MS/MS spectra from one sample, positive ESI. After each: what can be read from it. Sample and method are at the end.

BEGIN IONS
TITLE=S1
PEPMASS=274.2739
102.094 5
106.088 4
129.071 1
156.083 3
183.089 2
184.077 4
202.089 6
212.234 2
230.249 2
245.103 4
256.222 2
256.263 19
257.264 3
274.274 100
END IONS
Ion formula C16H36NO2+; adduct and structure open. This scan alone may not settle the call. RT 6.2 min.

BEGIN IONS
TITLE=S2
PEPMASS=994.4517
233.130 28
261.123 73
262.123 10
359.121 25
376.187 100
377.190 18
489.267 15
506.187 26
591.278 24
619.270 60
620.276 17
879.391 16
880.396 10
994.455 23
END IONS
Ion formula probably C47H64N9O15+. (p = 0.61). RT 6.2 min.
Fragment ions: 233.130: C13H17N2O2+ | 994.455: C47H64N9O15+ precursor

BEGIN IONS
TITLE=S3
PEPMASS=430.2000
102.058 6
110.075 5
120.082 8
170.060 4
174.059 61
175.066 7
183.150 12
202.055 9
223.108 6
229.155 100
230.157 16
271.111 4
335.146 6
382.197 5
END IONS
Ion C19H32N3O6S+, likely [M+H]+ of C19H31N3O6S; structure open. Class: Carboxylic acids and derivatives. (p = 0.71). RT 6.3 min.
Fragment ions: 120.082: C8H10N+ | 170.060: C3H12N3O3S+ | 174.059: C7H12NO2S+ | 183.150: C10H19N2O+ | 202.055: C8H12NO3S+ | 223.108: C11H15N2O3+ | 229.155: C11H21N2O3+ | 271.111: C12H19N2O3S+ (loss of C7H13NO3) | 335.146: C17H23N2O3S+ (loss of C2H9NO3) | 382.197: C18H28N3O6+ (loss of CH4S)

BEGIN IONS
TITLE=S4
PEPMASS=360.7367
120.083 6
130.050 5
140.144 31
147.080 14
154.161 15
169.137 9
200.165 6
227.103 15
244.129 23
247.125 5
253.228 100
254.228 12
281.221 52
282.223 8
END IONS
Fragments with one fitting formula: 154.161 C10H20N+, 140.144 C9H18N+. RT 6.3 min.

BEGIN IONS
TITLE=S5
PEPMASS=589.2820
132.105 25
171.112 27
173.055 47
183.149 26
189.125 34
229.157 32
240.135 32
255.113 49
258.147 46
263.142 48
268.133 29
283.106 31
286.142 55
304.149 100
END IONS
Not annotated. RT 6.3 min.

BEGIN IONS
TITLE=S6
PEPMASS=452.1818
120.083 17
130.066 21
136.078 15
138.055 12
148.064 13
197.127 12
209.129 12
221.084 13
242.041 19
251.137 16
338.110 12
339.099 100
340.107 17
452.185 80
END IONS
Ion C19H31N3NaO6S+, likely [M+Na]+ of C19H31N3O6S; structure open. Class: Carboxylic acids and derivatives. This scan alone may not settle the call. (p = 0.89). RT 6.3 min.
Fragment ions: 120.083: C8H10N+ | 130.066: C9H8N+ | 138.055: C7H8NO2+ | 148.064: C8H8N2O+• | 197.127: C8H18N2NaO2+ | 251.137: C11H20N2NaO3+ | 338.110: C16H20NO5S+ (loss of C3H11N2NaO) | 339.099: C13H20N2NaO5S+ (loss of C6H11NO) | 340.107: C13H21N2NaO5S+• | 452.185: C19H31N3NaO6S+ precursor

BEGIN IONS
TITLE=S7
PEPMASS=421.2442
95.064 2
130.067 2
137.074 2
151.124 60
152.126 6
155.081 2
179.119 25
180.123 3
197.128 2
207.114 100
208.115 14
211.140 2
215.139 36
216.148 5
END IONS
Ion C21H33N4O5+, likely [M+H]+ of C21H32N4O5; structure open. Class: Carboxylic acids and derivatives. (p = 0.83). RT 6.4 min.
Fragment ions: 151.124: C9H15N2+ | 179.119: C10H15N2O+ | 207.114: C11H15N2O2+

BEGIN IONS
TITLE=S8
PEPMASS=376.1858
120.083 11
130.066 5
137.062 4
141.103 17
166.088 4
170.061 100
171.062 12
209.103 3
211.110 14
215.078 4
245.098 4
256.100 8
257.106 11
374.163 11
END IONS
Ion C19H26N3O5+, likely [M+H]+ of C19H25N3O5; structure open. (p = 0.77). RT 6.4 min.
Fragment ions: 130.066: C9H8N+ | 141.103: C7H13N2O+ | 166.088: C9H12NO2+ | 170.061: C11H8NO+ | 211.110: C10H15N2O3+ (loss of C9H11NO2) | 245.098: C18H13O+ (loss of CH13N3O4) | 257.106: C15H15NO3+•
Chance of each structure for C19H25N3O5 [M+H]+: CC(C)CC1NC(=O)C(CC(=O)NC(Cc2ccccc2)C(=O)O)NC1=O (in silico) 16% | none of these 84%

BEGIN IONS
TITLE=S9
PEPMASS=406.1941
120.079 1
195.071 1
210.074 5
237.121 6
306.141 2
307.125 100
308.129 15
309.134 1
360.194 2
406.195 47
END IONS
Ion formula C18H29N3NaO6+; adduct and structure open. This ion alone may not settle the call. RT 6.4 min.

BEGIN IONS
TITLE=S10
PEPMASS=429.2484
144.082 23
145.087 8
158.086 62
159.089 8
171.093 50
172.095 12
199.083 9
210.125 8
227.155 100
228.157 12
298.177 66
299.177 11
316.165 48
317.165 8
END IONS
Ion C23H33N4O4+, likely [M+H]+ of C23H32N4O4; structure open. (p = 0.82). RT 6.5 min.
Fragment ions: 144.082: C10H10N+ | 158.086: C10H10N2+• | 171.093: C11H11N2+ | 199.083: C7H11N4O3+ | 210.125: C10H16N3O2+ | 227.155: C15H19N2+ | 298.177: C14H24N3O4+ (loss of C9H9N)

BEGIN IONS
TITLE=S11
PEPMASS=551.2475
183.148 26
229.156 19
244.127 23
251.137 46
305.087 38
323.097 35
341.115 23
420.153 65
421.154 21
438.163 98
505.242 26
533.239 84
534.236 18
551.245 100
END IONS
Losses from the precursor: H2O to 533.239. Candidate ion formulas, none certain: C30H33F2N4O4+ (91% of fragment height); C27H34F3N4O5+ (91% of fragment height). RT 6.5 min.

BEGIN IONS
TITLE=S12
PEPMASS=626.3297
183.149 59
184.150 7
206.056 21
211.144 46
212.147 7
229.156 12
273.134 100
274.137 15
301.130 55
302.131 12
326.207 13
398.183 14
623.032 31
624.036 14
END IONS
Ion C31H44N7O7+, likely [M+H]+ of C31H43N7O7; structure open. (p = 0.85). RT 6.5 min.
Fragment ions: 211.144: C11H19N2O2+ | 229.156: C11H21N2O3+ | 326.207: C11H28N5O6+

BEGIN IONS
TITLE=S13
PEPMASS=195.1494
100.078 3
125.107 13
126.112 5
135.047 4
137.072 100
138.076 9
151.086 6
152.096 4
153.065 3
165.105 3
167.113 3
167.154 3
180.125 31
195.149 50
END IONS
Ion formula C11H19N2O+; adduct and structure open. This scan alone may not settle the call. (p = 0.98). RT 6.6 min.
Fragment ions: 125.107: C7H13N2+ (loss of C4H6O) | 137.072: C7H9N2O+ (loss of C4H10) | 195.149: C11H19N2O+ precursor

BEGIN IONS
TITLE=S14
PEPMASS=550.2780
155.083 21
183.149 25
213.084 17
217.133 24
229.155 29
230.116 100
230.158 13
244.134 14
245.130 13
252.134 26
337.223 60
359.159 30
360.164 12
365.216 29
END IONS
No confident match or formula. RT 6.7 min.

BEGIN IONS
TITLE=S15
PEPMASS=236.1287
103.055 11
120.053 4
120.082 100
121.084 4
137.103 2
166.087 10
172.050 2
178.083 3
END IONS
[M+H]+ of C13H17NO3; best candidate, uncertain: Phe-C4:0, CCCC(=O)NC(Cc1ccccc1)C(=O)O. Class: Carboxylic acids and derivatives. (p = 0.57). RT 6.7 min.
Fragment ions: 103.055: C8H7+ (loss of C5H11NO3) | 120.082: C8H10N+ (loss of C5H8O3) | 166.087: C9H12NO2+ (loss of C4H6O)
Chance of each structure for C13H17NO3 [M+H]+: Phe-C4:0, CCCC(=O)NC(Cc1ccccc1)C(=O)O 57% | 2-(2-methylpropanoylamino)-3-phenylpropanoic acid, CC(C)C(=O)NC(Cc1ccccc1)C(=O)O 6% | none of these 37%

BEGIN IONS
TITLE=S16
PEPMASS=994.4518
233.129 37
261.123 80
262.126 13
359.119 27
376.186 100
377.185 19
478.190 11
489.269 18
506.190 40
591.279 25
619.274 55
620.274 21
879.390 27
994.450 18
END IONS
Ion formula probably C47H64N9O15+. (p = 0.61). RT 6.8 min.
Fragment ions: 233.129: C13H17N2O2+ | 994.450: C47H64N9O15+ precursor

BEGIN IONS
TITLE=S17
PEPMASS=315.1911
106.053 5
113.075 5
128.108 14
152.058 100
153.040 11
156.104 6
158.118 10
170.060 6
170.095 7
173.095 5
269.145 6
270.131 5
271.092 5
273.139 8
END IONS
Fragments with one fitting formula: 156.104 C8H14NO2+, 128.108 C7H14NO+. RT 6.8 min.

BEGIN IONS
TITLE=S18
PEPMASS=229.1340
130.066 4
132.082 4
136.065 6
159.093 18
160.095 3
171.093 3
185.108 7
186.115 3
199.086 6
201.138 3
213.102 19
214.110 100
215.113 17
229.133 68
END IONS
[M+H]+ of C14H16N2O, probably Aureusimine B, CC(C)c1ncc(Cc2ccccc2)[nH]c1=O. Class: Diazines. (p = 0.72). RT 6.8 min.
Fragment ions: 130.066: C9H8N+ (loss of C5H9NO) | 159.093: C10H11N2+ (loss of C4H6O) | 185.108: C12H13N2+ (loss of C2H4O) | 213.102: C13H13N2O+ (loss of CH4) | 214.110: C13H14N2O+• | 229.133: C14H17N2O+ precursor
Chance of each structure for C14H16N2O [M+H]+: Aureusimine B, CC(C)c1ncc(Cc2ccccc2)[nH]c1=O 72% | none of these 28%

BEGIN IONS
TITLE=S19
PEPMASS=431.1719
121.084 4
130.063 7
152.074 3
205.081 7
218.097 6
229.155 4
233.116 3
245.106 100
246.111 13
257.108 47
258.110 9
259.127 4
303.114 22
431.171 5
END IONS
Ion C24H23N4O4+, likely [M+H]+ of C24H22N4O4; structure open. (p = 0.72). RT 6.8 min.
Fragment ions: 218.097: C16H12N+ | 257.108: C18H13N2+ (loss of C6H10N2O4) | 303.114: C19H15N2O2+ (loss of C5H8N2O2) | 431.171: C24H23N4O4+ precursor

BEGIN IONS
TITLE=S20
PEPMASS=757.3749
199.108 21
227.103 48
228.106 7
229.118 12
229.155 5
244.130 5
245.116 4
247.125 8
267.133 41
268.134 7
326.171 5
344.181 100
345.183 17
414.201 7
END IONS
Ion formula probably C37H53N6O11+. (p = 0.78). RT 6.8 min.
Fragment ions: 199.108: C9H15N2O3+ | 229.118: C8H15N5O3+• | 229.155: C11H21N2O3+ | 244.130: C10H18N3O4+ | 247.125: C17H15N2+

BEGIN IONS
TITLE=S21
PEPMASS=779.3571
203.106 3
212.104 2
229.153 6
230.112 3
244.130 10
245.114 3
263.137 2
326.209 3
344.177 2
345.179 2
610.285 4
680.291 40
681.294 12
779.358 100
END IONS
Ion formula probably C37H52N6NaO11+. This ion alone may not settle the call. (p = 0.74). RT 6.8 min.
Fragment ions: 212.104: C9H14N3O3+ | 229.153: C9H22N2NaO3+ | 244.130: C10H18N3O4+ | 680.291: C32H43N5NaO10+ (loss of C5H9NO) | 779.358: C37H52N6NaO11+ precursor

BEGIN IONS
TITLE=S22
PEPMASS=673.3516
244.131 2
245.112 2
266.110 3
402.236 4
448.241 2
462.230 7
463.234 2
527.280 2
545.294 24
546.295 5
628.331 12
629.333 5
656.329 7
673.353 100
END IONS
Ion C31H50N6NaO9+, likely [M+Na]+ of C31H50N6O9; structure open. (p = 0.78). RT 6.9 min.
Fragment ions: 628.331: C30H47N5NaO8+ (loss of CH3NO) | 656.329: C31H47N5NaO9+ (loss of NH3) | 673.353: C31H50N6NaO9+ precursor

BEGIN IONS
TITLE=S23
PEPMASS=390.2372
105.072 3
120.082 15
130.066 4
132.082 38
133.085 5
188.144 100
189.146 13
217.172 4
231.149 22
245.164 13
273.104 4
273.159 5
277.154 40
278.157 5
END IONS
Ion formula probably C21H32N3O4+. (p = 0.78). RT 6.9 min.
Fragment ions: 120.082: C8H10N+ | 130.066: C9H8N+ | 132.082: C9H10N+ | 188.144: C13H18N+ | 231.149: C14H19N2O+ (loss of C7H13NO3) | 277.154: C15H21N2O3+ (loss of C6H11NO)

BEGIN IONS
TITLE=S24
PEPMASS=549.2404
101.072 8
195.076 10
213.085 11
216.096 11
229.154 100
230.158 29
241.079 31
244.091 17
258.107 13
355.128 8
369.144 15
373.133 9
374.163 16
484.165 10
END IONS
Fragments with one fitting formula: 101.072 C4H9N2O+. RT 6.9 min.

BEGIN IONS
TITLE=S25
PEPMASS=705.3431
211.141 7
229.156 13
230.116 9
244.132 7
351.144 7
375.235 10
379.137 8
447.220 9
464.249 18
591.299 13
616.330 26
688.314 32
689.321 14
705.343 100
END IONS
Candidate ion formulas, none certain: C42H49N4O4S+ (97% of fragment height); C38H49N4O9+ (97% of fragment height). RT 6.9 min.

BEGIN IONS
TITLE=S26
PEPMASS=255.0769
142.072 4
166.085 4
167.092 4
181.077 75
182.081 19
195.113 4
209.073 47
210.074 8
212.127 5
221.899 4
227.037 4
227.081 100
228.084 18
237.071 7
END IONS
Losses from the precursor: CH2O2 to 209.073, C2H2O3 to 181.077. RT 7.0 min.

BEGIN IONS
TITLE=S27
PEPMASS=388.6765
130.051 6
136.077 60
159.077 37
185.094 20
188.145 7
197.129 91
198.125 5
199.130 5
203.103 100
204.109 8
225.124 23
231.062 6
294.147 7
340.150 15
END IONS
Fragments with one fitting formula: 136.077 C8H10NO+, 130.051 C5H8NO3+. RT 7.0 min.

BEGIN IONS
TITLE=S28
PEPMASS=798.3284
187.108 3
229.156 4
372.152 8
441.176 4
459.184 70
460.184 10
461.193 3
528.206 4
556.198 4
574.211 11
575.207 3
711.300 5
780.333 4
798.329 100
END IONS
Ion C35H49N7NaO13+, likely [M+Na]+ of C35H49N7O13; structure open. This ion alone may not settle the call. (p = 0.82). RT 7.1 min.

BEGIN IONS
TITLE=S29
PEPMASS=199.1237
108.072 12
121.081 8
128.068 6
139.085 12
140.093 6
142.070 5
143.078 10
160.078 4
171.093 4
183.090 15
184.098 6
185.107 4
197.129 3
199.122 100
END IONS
Losses from the precursor: C2H4 to 171.093. RT 7.1 min.

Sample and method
Organism: Cutibacterium acnes
Mass spectrometer: maXis
Treatment: monoculture
Setting: anaerobic culture
Material: culture supernatant XAD16 extract
Method: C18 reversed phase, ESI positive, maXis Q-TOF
Medium: BHI liquid medium
Strain: KPA171202
Dataset: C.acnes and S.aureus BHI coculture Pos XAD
